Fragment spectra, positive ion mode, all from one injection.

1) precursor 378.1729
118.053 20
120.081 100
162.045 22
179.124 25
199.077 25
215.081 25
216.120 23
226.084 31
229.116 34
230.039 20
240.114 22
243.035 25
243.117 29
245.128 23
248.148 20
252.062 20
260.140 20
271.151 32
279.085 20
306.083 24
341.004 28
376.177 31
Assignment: Mass differences fit C6H10O5 to 216.120. Fragments with one fitting formula: 120.081 C8H10N+. Commonly read as 120.081 (phenylalanine immonium), though other structures fit. Elutes at 125 s.

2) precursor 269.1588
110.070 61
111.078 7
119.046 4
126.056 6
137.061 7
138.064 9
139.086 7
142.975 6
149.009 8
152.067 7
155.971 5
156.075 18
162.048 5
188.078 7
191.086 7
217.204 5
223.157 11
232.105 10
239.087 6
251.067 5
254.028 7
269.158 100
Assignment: C12H21N4O3+; most likely C12H20N4O3 as [M+H]+. No structure assigned. Class: Carboxylic acids and derivatives. Estimated probability 0.84. Elutes at 61 s.
Peak formulas, by exact mass: 269.158 precursor; 156.075 C6H10N3O2+ (loss of C6H11NO); 139.086 C7H11N2O+ (loss of C5H10N2O2); 110.070 C5H8N3+ (loss of C7H13NO3)

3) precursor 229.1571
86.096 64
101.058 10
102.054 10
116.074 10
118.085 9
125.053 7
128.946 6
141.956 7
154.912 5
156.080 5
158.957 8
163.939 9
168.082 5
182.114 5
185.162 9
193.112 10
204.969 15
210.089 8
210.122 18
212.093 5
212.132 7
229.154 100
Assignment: Fragments with one fitting formula: 156.080 C11H10N+. Elutes at 86 s.

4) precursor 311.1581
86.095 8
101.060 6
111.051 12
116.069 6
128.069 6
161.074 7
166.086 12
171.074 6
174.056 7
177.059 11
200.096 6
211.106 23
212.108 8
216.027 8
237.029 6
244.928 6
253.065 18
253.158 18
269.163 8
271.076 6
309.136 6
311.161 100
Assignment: Fragments with one fitting formula: 116.069 C5H10NO2+, 86.095 C5H12N+. Commonly read as 86.095 (leucine or isoleucine immonium), though other structures fit. Elutes at 114 s.

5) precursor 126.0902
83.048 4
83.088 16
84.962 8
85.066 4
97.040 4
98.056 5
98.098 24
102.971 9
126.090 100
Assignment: The ion is C7H12NO+. Possibly formed in the source. Elutes at 134 s.

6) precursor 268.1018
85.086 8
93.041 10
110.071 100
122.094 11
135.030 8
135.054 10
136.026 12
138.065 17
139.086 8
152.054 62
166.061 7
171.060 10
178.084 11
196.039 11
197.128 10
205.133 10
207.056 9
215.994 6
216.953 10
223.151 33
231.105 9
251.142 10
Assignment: C10H14N5O4+; most likely C10H13N5O4 as [M+H]+. No structure assigned. A better scan would help confirm this. Estimated probability 0.71. Elutes at 69 s.
Chance of each structure for C10H13N5O4 [M+H]+: 2'-Deoxyguanosine, N=c1nc(O)c2ncn(C3CC(O)C(CO)O3)c2[nH]1 (0.37); not listed (0.63)
Peak formulas, by exact mass: 166.061 C7H8N3O2+ (loss of C3H6N2O2); 139.086 C7H11N2O+ (loss of C3H3N3O3); 138.065 C6H8N3O+ (loss of C4H6N2O3); 135.054 C7H7N2O+ (loss of C3H7N3O3); 135.030 C5H3N4O+ (loss of C5H11NO3); 110.071 C5H8N3+ (loss of C5H6N2O4)

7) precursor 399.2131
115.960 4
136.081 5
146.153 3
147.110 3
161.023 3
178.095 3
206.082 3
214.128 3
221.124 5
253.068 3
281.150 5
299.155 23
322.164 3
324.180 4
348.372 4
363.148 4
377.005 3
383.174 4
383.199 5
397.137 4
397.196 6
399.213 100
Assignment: Mass differences fit C2H5NO2 to 324.180. Fragments with one fitting formula: 146.153 C8H20NO+. Elutes at 130 s.

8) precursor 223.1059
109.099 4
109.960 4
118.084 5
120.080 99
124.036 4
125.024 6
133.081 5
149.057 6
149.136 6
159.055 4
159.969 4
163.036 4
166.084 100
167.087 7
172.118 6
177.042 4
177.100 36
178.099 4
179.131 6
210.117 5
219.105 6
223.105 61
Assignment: The ion is C11H15N2O3+. A better scan would help confirm this. Elutes at 100 s.

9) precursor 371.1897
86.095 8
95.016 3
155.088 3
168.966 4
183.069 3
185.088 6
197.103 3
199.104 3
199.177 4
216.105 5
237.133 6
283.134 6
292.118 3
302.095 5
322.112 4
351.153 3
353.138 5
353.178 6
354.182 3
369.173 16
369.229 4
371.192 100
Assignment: Mass differences fit H2O to 353.178. Fragments with one fitting formula: 86.095 C5H12N+. Commonly read as 86.095 (leucine or isoleucine immonium), though other structures fit. Elutes at 123 s.

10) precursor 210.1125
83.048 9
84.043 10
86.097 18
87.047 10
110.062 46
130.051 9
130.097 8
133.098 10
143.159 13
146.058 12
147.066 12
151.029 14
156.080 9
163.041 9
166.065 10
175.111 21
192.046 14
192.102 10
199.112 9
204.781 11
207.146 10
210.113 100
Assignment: Best ion formula, uncertain: C11H16NO3+. Elutes at 52 s.

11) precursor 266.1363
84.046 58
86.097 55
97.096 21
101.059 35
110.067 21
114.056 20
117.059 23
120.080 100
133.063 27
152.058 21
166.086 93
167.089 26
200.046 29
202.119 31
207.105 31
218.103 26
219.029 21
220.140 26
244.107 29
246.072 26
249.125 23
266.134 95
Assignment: Mass differences fit CH2O2 + H2O to 202.119. Fragments with one fitting formula: 120.080 C8H10N+. Commonly read as 120.080 (phenylalanine immonium), though other structures fit. Elutes at 109 s.

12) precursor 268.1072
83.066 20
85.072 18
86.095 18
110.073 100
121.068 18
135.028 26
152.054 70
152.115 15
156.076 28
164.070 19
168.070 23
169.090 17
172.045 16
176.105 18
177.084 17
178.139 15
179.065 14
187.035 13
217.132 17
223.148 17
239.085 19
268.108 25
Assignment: Fragments with one fitting formula: 86.095 C5H12N+. Commonly read as 86.095 (leucine or isoleucine immonium), though other structures fit. Elutes at 70 s.

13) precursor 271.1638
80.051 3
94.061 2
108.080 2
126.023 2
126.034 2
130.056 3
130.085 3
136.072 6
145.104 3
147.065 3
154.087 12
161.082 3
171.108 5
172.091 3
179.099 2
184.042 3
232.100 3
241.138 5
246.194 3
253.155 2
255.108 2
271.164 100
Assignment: Fragments with one fitting formula: 154.087 C8H12NO2+, 108.080 C7H10N+. Elutes at 138 s.

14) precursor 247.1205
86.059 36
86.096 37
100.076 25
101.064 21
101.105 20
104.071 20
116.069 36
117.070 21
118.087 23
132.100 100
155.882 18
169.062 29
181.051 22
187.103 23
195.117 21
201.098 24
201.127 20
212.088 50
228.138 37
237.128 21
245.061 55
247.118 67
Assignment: Mass differences fit C6H10O4 to 101.064. Fragments with one fitting formula: 117.070 C9H9+, 116.069 C5H10NO2+, 104.071 C4H10NO2+, 86.096 C5H12N+, 86.059 C4H8NO+. Commonly read as 86.096 (leucine or isoleucine immonium), though other structures fit. Elutes at 63 s.

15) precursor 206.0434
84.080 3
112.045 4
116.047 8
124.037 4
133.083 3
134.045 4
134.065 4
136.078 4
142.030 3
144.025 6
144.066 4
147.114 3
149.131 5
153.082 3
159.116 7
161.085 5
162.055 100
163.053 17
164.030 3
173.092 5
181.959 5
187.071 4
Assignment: Best ion formula, uncertain: C10H8NO4+. Possibly formed in the source. Estimated probability 0.67. Elutes at 36 s.
Peak formulas, by exact mass: 162.055 C9H8NO2+ (loss of CO2)

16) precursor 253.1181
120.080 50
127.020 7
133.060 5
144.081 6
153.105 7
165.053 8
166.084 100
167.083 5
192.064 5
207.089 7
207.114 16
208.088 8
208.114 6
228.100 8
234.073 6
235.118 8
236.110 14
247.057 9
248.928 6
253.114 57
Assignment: Ranked ion formulas (unconfirmed): C12H17N2O4+, score 0.87. If right, neutral C12H16N2O4, [M+H]+. Under C12H17N2O4+: fragment formulas: 192.064 C10H10NO3+, 166.084 C9H12NO2+, 165.053 C9H9O3+, 144.081 C10H10N+, 133.060 C4H9N2O3+, 120.080 C8H10N+. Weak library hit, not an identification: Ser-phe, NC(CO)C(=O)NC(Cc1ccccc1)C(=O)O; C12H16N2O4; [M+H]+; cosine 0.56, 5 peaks. Elutes at 91 s.

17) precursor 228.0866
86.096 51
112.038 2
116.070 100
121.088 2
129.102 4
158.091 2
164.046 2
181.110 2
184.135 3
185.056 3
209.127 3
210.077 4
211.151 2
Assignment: Best ion formula, uncertain: C10H14NO5+. This spectrum alone may not be enough to confirm it. Estimated probability 0.63. Elutes at 110 s.
Peak formulas, by exact mass: 116.070 C5H10NO2+ (loss of C5H4O3)

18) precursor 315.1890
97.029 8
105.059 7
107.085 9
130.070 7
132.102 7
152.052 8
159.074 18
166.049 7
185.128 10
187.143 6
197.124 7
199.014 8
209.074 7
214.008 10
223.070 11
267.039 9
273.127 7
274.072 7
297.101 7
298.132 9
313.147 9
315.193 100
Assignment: Fragments with one fitting formula: 132.102 C6H14NO2+, 107.085 C8H11+, 97.029 C5H5O2+. Elutes at 102 s.

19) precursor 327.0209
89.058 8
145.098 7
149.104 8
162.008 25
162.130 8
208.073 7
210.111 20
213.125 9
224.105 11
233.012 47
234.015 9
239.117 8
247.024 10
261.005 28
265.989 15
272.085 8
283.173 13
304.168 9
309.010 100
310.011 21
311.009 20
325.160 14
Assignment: [M+H]+ of C13H11ClN2O4S; best candidate, uncertain: Pyrithiobac, COc1cc(OC)nc(Sc2cccc(Cl)c2C(=O)O)n1. Class: Thioethers. Estimated probability 0.61. Elutes at 129 s.
Chance of each structure for C13H11ClN2O4S [M+H]+: Pyrithiobac, COc1cc(OC)nc(Sc2cccc(Cl)c2C(=O)O)n1 (0.61); not listed (0.39)
Peak formulas, by exact mass: 309.010 C13H10ClN2O3S+ (loss of H2O); 261.005 C12H6ClN2O3+ (loss of CH6OS); 247.024 C12H8ClN2O2+ (loss of CH4O2S)

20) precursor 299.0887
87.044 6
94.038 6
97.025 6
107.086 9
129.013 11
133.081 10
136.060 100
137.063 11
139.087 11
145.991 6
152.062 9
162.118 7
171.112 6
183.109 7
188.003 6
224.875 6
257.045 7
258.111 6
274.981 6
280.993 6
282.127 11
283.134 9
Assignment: Fragments with one fitting formula: 107.086 C8H11+, 87.044 C4H7O2+. Elutes at 68 s.

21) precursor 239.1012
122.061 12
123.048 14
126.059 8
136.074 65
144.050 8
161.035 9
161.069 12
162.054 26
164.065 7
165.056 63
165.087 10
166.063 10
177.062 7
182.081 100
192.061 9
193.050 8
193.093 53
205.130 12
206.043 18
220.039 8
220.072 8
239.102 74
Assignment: Tentatively Gly-Tyr, NCC(=O)NC(Cc1ccc(O)cc1)C(=O)O or a related isomer (C11H14N2O4, [M+H]+). Estimated probability 0.61. Elutes at 38 s.
Chance of each structure for C11H14N2O4 [M+H]+: Gly-Tyr, NCC(=O)NC(Cc1ccc(O)cc1)C(=O)O (0.61); NCC(=O)NC(Cc1cccc(O)c1)C(=O)O (in silico) (0.03); not listed (0.36)
Peak formulas, by exact mass: 239.102 precursor; 193.050 C10H9O4+ (loss of CH6N2); 182.081 C9H12NO3+ (loss of C2H3NO); 162.054 C9H8NO2+ (loss of C2H7NO2); 161.035 C8H5N2O2+ (loss of C3H10O2); 136.074 C8H10NO+ (loss of C3H5NO3)

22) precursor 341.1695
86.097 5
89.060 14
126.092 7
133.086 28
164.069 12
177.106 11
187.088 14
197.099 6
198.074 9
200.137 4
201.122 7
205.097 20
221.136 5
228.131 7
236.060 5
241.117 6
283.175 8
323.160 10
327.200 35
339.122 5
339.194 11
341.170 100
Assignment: Best ion formula, uncertain: C16H25N2O6+. Another ion of the same compound would help confirm this. Estimated probability 0.70. Elutes at 139 s.
Peak formulas, by exact mass: 341.170 precursor; 323.160 C16H23N2O5+ (loss of H2O); 241.117 C11H17N2O4+ (loss of C5H8O2); 221.136 C10H21O5+ (loss of C6H4N2O); 205.097 C11H13N2O2+ (loss of C5H12O4); 201.122 C9H17N2O3+ (loss of C7H8O3); 198.074 C9H12NO4+ (loss of C7H13NO2); 164.069 C9H10NO2+ (loss of C7H15NO4); 133.086 C6H13O3+; 89.060 C4H9O2+; 86.097 C5H12N+

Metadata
Species: Homo sapiens
Acquired on: maXis impact HD
Sample: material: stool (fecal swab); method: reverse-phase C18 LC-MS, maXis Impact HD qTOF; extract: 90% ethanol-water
Data set: American Gut Phase 1 - Metabolomics
Repository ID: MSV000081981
